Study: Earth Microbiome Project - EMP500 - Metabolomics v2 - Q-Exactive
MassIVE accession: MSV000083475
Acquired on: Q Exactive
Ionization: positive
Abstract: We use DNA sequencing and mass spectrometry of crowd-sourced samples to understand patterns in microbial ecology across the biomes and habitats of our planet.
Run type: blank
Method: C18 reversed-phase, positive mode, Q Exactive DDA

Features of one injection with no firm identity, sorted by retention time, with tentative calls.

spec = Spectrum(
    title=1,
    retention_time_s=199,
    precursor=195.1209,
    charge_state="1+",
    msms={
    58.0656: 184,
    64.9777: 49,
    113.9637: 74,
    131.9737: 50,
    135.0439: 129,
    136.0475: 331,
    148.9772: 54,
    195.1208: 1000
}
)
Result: Mass differences fit C3H9N to 136.0475.

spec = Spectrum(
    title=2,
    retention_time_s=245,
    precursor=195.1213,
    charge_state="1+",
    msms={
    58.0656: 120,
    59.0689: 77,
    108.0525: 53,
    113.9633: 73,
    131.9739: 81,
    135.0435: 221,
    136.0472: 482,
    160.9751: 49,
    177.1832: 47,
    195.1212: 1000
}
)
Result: Mass differences fit C3H9N to 136.0472.

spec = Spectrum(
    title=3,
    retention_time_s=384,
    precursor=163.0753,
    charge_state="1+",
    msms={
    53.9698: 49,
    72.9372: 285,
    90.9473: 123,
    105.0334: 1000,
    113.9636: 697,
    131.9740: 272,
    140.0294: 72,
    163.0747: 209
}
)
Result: The ion is C10H11O2+. Some main peaks are unassigned, so the spectrum may be mixed.

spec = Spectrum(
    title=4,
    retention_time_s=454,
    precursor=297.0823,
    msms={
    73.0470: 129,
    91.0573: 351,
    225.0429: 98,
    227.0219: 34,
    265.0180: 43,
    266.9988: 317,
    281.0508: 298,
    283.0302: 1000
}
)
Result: Reads as iron adduct ion (FeC10H25O4S+).

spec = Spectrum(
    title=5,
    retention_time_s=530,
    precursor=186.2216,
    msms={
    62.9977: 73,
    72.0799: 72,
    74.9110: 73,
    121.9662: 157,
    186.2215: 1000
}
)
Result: The ion is C12H28N+.

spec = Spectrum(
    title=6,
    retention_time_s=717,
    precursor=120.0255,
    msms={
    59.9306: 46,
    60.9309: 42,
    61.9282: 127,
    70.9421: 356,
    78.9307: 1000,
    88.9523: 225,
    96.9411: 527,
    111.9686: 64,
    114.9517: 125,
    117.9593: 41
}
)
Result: Likely inorganic or metal-containing ion.
